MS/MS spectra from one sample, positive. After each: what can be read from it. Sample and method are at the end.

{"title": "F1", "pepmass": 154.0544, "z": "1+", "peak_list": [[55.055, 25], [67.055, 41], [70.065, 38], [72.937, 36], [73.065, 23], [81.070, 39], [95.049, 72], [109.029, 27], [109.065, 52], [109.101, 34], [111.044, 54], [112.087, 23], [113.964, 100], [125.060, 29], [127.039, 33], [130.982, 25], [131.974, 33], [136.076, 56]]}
By mass alone: 81.070 C6H9+, 73.065 C4H9O+. It comes off at 23 s.

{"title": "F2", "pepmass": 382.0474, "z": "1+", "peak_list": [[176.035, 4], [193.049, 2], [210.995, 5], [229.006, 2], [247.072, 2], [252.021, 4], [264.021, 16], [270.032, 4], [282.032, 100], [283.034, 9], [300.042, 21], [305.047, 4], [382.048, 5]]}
Formula candidates: C16H11F3N3O3S+ 0.55. It comes off at 24 s.

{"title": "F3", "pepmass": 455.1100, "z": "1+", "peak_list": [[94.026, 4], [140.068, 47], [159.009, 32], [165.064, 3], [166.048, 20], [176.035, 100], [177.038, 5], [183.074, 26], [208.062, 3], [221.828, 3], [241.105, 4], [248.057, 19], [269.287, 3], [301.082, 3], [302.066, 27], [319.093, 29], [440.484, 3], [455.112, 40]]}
Tentative composition C14H28N2NaO9S2+. This ion alone may not settle the call. It comes off at 33 s.
Peak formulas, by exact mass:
  94.026 = C3H5NNaO+
  140.068 = C5H11NNaO2+
  159.009 = C4H8NaO3S+
  166.048 = C6H9NNaO3+
  183.074 = C6H12N2NaO3+
  302.066 = C10H17NNaO6S+ (C4H11NO3S lost)
  319.093 = C10H20N2NaO6S+ (C4H8O3S lost)
  455.112 = C14H28N2NaO9S2+ (precursor)

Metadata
Organism or sample type: Homo sapiens
Acquired on: Q Exactive
Sample metadata: extract: ethanol-water (9:1); material: arm skin swab; time: day 3; method: C18 reverse phase, positive ESI, Q Exactive
